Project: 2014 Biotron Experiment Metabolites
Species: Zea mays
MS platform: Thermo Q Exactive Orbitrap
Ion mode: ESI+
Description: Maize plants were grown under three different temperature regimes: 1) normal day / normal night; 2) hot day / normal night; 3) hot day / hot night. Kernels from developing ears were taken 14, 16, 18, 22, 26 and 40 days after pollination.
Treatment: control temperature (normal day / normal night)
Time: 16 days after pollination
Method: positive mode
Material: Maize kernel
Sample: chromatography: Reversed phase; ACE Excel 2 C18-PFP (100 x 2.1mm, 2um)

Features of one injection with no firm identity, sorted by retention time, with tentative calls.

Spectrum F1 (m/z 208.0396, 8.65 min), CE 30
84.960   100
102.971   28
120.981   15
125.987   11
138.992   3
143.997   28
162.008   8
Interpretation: Reads as calcium adduct ion (CaC7H10N3O2+).

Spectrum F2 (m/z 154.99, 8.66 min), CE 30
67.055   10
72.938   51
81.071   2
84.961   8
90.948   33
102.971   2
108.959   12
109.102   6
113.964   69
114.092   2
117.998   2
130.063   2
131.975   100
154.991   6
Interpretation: Reads as inorganic or metal-containing ion.

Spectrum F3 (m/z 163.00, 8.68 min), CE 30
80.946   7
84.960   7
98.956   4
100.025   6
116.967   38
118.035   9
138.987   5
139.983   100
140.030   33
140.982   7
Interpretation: Reads as inorganic or metal-containing ion.

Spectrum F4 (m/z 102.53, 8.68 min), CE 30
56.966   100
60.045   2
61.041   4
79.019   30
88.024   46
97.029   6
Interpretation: Formula: undetermined. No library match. The spectrum may be mixed.

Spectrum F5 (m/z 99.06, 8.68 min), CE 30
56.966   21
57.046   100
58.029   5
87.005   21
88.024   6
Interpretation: Formula: undetermined. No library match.

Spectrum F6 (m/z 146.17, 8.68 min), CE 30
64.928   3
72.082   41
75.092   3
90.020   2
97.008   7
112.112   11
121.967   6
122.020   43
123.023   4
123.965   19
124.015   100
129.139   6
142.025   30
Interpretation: Formula: undetermined. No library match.

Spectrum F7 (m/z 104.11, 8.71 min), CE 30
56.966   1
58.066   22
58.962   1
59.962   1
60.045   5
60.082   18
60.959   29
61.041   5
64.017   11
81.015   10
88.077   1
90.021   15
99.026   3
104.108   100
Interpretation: By mass alone: 60.082 C3H10N+. Formula: undetermined. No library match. The spectrum may be mixed.

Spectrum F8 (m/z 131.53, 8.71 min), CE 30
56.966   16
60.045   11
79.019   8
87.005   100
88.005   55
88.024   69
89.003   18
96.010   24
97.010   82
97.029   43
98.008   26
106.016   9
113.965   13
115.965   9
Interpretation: Formula: undetermined. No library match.

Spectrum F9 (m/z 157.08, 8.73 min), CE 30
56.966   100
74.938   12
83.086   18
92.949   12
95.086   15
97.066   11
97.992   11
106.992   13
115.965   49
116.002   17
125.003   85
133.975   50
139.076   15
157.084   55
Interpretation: By mass alone: 95.086 C7H11+, 83.086 C6H11+. Formula: undetermined. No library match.

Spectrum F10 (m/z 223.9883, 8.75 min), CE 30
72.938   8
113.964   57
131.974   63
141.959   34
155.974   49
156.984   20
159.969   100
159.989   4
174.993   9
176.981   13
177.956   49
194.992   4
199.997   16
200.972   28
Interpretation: Reads as inorganic or metal-containing ion.

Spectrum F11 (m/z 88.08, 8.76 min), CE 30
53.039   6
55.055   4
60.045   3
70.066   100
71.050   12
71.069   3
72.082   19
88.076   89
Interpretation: Formula: undetermined. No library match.

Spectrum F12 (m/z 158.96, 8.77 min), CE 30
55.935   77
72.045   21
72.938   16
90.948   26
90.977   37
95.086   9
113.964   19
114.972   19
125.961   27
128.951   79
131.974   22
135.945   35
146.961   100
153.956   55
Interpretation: Reads as inorganic or metal-containing ion.

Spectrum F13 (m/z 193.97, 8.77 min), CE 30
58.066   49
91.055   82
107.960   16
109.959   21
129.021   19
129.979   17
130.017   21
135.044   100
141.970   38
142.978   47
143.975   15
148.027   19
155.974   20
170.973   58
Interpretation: Reads as inorganic or metal-containing ion.

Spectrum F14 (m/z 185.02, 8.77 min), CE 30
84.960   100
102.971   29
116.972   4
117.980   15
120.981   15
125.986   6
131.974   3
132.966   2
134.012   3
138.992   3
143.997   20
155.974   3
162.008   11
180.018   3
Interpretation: Reads as inorganic or metal-containing ion.

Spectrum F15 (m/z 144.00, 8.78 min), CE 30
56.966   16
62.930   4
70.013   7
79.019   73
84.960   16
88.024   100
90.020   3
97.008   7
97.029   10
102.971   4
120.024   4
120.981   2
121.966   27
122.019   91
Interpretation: Formula: undetermined. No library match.

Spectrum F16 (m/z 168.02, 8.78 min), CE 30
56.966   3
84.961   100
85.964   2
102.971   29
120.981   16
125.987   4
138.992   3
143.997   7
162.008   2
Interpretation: Reads as inorganic or metal-containing ion.

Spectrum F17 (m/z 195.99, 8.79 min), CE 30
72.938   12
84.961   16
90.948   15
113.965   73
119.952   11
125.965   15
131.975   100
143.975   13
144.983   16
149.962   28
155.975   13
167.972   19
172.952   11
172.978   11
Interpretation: Reads as inorganic or metal-containing ion.

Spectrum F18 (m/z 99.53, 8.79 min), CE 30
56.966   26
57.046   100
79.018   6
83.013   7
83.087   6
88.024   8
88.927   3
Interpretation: Formula: undetermined. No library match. The spectrum may be mixed.

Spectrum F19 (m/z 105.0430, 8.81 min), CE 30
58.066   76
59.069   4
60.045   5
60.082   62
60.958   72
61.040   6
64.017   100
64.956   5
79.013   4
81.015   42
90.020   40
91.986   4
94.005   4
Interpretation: Formula: undetermined. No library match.

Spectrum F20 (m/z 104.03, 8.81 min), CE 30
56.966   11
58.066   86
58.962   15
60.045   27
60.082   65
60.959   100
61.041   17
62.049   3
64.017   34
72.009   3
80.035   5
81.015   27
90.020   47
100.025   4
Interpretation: Formula: undetermined. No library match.

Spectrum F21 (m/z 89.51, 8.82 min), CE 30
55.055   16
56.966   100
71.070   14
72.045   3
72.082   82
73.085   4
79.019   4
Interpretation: Formula: undetermined. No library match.

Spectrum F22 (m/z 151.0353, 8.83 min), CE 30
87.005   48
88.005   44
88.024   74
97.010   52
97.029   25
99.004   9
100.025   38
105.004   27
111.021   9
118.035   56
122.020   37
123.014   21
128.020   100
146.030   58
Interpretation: Reads as magnesium adduct ion (MgC5H7N2O2+).

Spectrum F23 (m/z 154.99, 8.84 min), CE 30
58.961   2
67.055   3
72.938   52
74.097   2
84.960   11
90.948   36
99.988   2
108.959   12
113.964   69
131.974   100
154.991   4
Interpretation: Reads as inorganic or metal-containing ion.

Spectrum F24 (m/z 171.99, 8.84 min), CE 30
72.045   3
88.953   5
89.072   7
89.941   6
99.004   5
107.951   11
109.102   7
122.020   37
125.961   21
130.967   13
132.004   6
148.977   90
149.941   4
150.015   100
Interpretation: Reads as iron adduct ion (FeC2H9N2O2Na+).

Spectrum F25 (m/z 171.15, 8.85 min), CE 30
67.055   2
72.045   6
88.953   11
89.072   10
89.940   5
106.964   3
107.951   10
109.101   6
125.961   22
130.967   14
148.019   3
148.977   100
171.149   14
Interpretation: By mass alone: 109.101 C8H13+, 89.072 C3H9N2O+, 72.045 C3H6NO+. Formula: undetermined. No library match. The spectrum may be mixed.

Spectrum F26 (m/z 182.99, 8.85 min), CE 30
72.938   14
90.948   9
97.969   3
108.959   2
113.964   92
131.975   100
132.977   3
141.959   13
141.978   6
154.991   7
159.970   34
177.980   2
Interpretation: Reads as inorganic or metal-containing ion.

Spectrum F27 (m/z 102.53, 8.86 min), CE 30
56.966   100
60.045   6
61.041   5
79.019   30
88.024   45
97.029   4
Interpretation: Formula: undetermined. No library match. The spectrum may be mixed.

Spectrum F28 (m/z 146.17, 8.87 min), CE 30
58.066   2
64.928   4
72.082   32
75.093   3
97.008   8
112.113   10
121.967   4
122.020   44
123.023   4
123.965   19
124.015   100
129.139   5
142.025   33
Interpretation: Formula: undetermined. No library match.

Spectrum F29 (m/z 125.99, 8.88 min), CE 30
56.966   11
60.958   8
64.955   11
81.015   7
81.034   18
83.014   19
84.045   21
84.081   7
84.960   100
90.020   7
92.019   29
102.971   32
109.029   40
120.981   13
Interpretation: Formula: undetermined. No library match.
